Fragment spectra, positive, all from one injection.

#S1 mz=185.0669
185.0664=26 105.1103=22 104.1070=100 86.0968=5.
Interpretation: Likely choline sulfate, C[N+](C)(C)CCOS(=O)(=O)[O-] (C5H13NO4S, [M+H]+). Class: Organic sulfuric acids and derivatives. What was isolated is the M+1 isotope of that ion. tR 1.6 min.

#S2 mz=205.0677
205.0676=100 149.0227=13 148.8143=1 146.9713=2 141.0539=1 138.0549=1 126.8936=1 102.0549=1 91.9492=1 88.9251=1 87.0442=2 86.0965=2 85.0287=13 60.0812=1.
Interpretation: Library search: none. Formula: undetermined. By mass alone: 102.0549 C4H8NO2+. tR 1.6 min.

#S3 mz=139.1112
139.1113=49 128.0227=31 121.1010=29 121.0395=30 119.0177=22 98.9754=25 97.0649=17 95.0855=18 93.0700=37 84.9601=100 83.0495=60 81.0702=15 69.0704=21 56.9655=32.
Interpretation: Ion formula probably C9H15O+. Much of the strong signal is not assigned to this ion. tR 1.6 min.

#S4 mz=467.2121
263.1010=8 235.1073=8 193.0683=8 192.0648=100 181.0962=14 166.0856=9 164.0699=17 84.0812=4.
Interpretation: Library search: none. Formula candidates: C21H31N4O8+ 0.19. tR 1.6 min.

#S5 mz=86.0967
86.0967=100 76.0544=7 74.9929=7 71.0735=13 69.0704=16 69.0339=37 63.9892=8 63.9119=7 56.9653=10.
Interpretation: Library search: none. Formula: undetermined. Precursor loses NH3 to 69.0704. By mass alone: 69.0704 C5H9+. tR 1.6 min.

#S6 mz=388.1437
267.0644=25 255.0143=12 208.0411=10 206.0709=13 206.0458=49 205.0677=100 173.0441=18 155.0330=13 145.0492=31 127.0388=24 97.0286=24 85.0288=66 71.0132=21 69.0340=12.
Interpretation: Likely formula C13H22O12 ([M+NH4]+, ion C13H26NO12+). tR 1.6 min.
Assigned peaks: 69.0340 C4H5O+ | 71.0132 C3H3O2+ | 85.0288 C4H5O2+ | 97.0286 C5H5O2+ | 127.0388 C6H7O3+ | 145.0492 C6H9O4+ | 155.0330 C7H7O4+ | 173.0441 C7H9O5+

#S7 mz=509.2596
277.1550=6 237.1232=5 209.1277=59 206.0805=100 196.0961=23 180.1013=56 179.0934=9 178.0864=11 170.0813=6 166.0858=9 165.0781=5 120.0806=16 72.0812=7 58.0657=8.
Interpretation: Tentatively CCC1(C)Oc2cc(ccc2OC)C(O)C(NC)C(=O)NC(C(C)C)C(=O)NC1C(=O)NCC(=O)O or a related isomer (C24H36N4O8, [M+H]+). tR 1.6 min.
Chance of each structure for C24H36N4O8 [M+H]+: CCC1(C)Oc2cc(ccc2OC)C(O)C(NC)C(=O)NC(C(C)C)C(=O)NC1C(=O)NCC(=O)O 0.24 | CCC1(C)Oc2cc(ccc2O)C(O)C(N(C)C)C(=O)NC(C(C)C)C(=O)NC1C(=O)NCC(=O)O (in silico) 0.08 | none of these 0.68
Assigned peaks: 58.0657 C3H8N+ | 72.0812 C4H10N+ | 120.0806 C8H10N+ | 166.0858 C9H12NO2+ | 170.0813 C8H12NO3+ | 178.0864 C10H12NO2+ | 179.0934 C8H11N4O+ | 180.1013 C10H14NO2+ | 196.0961 C10H14NO3+ | 206.0805 C11H12NO3+ | 209.1277 C11H17N2O2+ | 237.1232 C12H17N2O3+ | 277.1550 C15H21N2O3+

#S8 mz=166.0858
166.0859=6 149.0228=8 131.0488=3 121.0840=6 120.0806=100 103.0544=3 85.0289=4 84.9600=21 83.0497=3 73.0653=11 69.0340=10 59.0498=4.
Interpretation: Likely Phenylalanine, NC(Cc1ccccc1)C(=O)O (C9H11NO2, [M+H]+). tR 1.6 min.
Chance of each structure for C9H11NO2 [M+H]+: Phenylalanine, NC(Cc1ccccc1)C(=O)O 0.85 | none of these 0.15
Assigned peaks: 59.0498 C3H7O+ | 69.0340 C4H5O+ (loss of C5H7NO) | 73.0653 C4H9O+ (loss of C5H3NO) | 120.0806 C8H10N+ phenylalanine immonium | 166.0859 precursor

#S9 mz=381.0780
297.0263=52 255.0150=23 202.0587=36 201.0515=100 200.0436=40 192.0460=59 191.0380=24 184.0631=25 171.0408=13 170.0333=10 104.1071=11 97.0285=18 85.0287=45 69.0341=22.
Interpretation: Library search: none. Formula: undetermined. By mass alone: 104.1071 C5H14NO+, 97.0285 C5H5O2+, 85.0287 C4H5O2+, 69.0341 C4H5O+. tR 1.7 min.

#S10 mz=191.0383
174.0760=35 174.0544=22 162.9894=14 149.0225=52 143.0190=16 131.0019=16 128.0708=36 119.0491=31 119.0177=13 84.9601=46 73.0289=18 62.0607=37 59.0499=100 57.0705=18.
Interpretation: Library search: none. Formula: undetermined. By mass alone: 73.0289 C3H5O2+, 59.0499 C3H7O+, 57.0705 C4H9+. tR 1.7 min.

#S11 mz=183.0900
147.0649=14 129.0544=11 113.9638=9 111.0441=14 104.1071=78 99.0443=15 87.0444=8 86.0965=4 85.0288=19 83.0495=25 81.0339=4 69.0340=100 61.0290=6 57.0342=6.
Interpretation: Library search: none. Formula: undetermined. By mass alone: 111.0441 C6H7O2+, 104.1071 C5H14NO+, 61.0290 C2H5O2+. Often a marker: 104.1071 (choline); isomers are possible. tR 1.7 min.

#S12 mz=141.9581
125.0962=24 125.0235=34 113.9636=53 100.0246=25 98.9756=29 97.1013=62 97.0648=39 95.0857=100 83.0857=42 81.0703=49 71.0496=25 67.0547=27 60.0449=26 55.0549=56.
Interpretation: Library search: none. Formula: undetermined. Precursor loses CO to 113.9636. tR 1.7 min.

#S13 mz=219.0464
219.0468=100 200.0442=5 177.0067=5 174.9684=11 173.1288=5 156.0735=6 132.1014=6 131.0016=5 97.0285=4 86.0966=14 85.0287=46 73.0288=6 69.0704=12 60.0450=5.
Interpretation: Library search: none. Formula: undetermined. By mass alone: 73.0288 C3H5O2+. tR 1.7 min.

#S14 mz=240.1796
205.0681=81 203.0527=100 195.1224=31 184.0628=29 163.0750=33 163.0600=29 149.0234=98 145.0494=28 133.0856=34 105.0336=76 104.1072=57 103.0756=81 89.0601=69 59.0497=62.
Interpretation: Ion formula probably C10H26NO5+. Much of the strong signal is not assigned to this ion. tR 1.7 min.

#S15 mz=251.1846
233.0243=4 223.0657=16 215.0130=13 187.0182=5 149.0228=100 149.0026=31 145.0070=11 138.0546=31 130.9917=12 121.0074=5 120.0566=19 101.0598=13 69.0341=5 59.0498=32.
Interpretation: Ion formula probably C12H27O5+. This spectrum alone may not be enough to confirm it. Much of the strong signal is not assigned to this ion. tR 1.7 min.

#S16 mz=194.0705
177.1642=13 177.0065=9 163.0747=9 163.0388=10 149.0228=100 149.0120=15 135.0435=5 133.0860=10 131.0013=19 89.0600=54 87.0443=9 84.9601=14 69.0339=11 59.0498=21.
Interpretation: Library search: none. Formula: undetermined. Precursor loses C2H7N to 149.0120. By mass alone: 133.0860 C6H13O3+, 89.0600 C4H9O2+, 87.0443 C4H7O2+, 69.0339 C4H5O+, 59.0498 C3H7O+. Often a marker: 89.0600 (polyethylene glycol unit); isomers are possible. tR 1.7 min.

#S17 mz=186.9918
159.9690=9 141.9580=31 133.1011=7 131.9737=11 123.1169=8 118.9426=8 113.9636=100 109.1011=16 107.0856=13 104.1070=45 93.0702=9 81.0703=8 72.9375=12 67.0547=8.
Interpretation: Reads as inorganic or metal-containing ion. tR 1.7 min.

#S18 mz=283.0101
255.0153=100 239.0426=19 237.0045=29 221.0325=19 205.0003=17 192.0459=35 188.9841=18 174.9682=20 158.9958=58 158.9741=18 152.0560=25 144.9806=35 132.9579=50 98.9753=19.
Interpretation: Reads as metal adduct ion. tR 1.7 min.

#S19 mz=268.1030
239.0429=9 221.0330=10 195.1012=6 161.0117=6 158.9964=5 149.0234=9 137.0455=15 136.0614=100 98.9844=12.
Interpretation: Likely formula C10H13N5O4 ([M+H]+, ion C10H14N5O4+). Class: Purine nucleosides. tR 1.8 min.
Chance of each structure for C10H13N5O4 [M+H]+: Adenosine, Nc1ncnc2c1ncn2C1OC(CO)C(O)C1O 0.26 | 2-(6-aminopurin-9-yl)oxane-3,4,5-triol, Nc1ncnc2c1ncn2C1OCC(O)C(O)C1O 0.04 | none of these 0.70
Assigned peaks: 136.0614 C5H6N5+ | 137.0455 C5H5N4O+

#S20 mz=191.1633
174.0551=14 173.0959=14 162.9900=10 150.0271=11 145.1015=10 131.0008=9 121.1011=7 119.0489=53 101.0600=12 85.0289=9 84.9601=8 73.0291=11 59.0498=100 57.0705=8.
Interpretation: Likely formula C10H22O3 ([M+H]+, ion C10H23O3+). Class: Organooxygen compounds. tR 1.8 min.
Chance of each structure for C10H22O3 [M+H]+: 1-(1-butoxypropan-2-yloxy)propan-2-ol, CCCCOCC(C)OCC(C)O 0.20 | 2-(2-butoxypropoxy)propan-1-ol, CCCCOC(C)COC(C)CO 0.03 | none of these 0.77
Assigned peaks: 57.0705 C4H9+ | 59.0498 C3H7O+ | 73.0291 C3H5O2+ | 101.0600 C5H9O2+ (loss of C5H14O) | 121.1011 C9H13+ (loss of CH10O3)

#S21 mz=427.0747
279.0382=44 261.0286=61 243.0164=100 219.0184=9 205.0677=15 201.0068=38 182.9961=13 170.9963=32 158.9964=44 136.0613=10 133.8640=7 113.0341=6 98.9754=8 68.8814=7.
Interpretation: Reads as metal adduct ion. tR 1.8 min.

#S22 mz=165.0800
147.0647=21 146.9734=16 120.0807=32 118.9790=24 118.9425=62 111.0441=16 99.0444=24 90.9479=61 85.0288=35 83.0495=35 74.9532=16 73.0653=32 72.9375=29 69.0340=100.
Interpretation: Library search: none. Formula: undetermined. By mass alone: 120.0807 C8H10N+, 111.0441 C6H7O2+, 99.0444 C5H7O2+, 73.0653 C4H9O+. Often a marker: 120.0807 (phenylalanine immonium); isomers are possible. tR 1.8 min.

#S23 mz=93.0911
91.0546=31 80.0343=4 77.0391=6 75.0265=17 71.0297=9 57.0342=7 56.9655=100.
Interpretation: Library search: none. Formula: undetermined. tR 1.8 min.

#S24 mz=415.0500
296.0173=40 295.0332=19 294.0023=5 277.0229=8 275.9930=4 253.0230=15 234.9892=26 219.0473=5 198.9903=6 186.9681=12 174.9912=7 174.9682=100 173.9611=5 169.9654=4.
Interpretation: Reads as inorganic or metal-containing ion. This scan alone may not settle the call. tR 1.8 min.

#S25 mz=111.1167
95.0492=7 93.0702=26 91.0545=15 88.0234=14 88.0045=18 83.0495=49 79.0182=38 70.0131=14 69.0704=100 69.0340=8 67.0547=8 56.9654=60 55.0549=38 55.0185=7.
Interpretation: Ion formula probably C8H15+. tR 1.8 min.

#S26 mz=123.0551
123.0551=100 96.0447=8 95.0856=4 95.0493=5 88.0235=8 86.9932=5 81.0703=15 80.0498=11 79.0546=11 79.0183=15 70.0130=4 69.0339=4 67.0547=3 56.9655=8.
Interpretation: Likely Nicotinamide, NC(=O)c1cccnc1 (C6H6N2O, [M+H]+). tR 1.8 min.

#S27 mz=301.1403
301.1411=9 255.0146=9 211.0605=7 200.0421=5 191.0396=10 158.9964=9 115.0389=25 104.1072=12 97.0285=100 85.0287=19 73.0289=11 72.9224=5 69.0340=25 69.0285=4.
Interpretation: Tentatively Dibutyl phthalate, CCCCOC(=O)c1ccccc1C(=O)OCCCC or a related isomer (C16H22O4, [M+Na]+). Class: Benzene and substituted derivatives. Another ion of the same compound would help confirm this. tR 1.8 min.
Assigned peaks: 69.0340 C4H5O+ | 73.0289 C3H5O2+ | 85.0287 C4H5O2+ | 97.0285 C5H5O2+ | 115.0389 C5H7O3+ | 301.1411 precursor

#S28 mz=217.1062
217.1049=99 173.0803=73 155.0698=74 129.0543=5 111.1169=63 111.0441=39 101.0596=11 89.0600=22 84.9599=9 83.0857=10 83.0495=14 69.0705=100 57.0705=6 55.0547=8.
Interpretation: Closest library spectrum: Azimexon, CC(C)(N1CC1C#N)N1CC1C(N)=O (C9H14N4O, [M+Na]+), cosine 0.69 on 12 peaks; too weak to name it. Formula candidates: C10H17O5+ 0.86. If right, neutral C10H16O5, [M+H]+. Assuming C10H17O5+: fragments: 173.0803 C8H13O4+, 155.0698 C8H11O3+, 129.0543 C6H9O3+, 111.1169 C8H15+, 111.0441 C6H7O2+, 101.0596 C5H9O2+, 89.0600 C4H9O2+, 83.0857 C6H11+, 83.0495 C5H7O+, 69.0705 C5H9+, 57.0705 C4H9+, 55.0547 C4H7+. tR 1.8 min.

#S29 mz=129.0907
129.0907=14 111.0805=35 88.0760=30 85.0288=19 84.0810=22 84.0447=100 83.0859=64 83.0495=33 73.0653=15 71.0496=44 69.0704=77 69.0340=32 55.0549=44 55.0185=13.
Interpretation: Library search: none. Formula: undetermined. Precursor loses H2O to 111.0805, CH2O2 to 83.0859, C2H6O to 83.0495, C2H4O2 to 69.0704. By mass alone: 111.0805 C7H11O+, 88.0760 C4H10NO+, 85.0288 C4H5O2+, 84.0810 C5H10N+, 84.0447 C4H6NO+, 83.0859 C6H11+, 83.0495 C5H7O+, 73.0653 C4H9O+, 71.0496 C4H7O+, 69.0704 C5H9+, 69.0340 C4H5O+, 55.0549 C4H7+, 55.0185 C3H3O+. Often a marker: 84.0810 (lysine or pipecolate immonium), 84.0447 (glutamate or glutamine fragment); isomers are possible. tR 1.9 min.

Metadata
Organisms in the study include: Bacteria, Fungi
MS platform: Q Exactive Plus
Material: building material coupon swab
Setting: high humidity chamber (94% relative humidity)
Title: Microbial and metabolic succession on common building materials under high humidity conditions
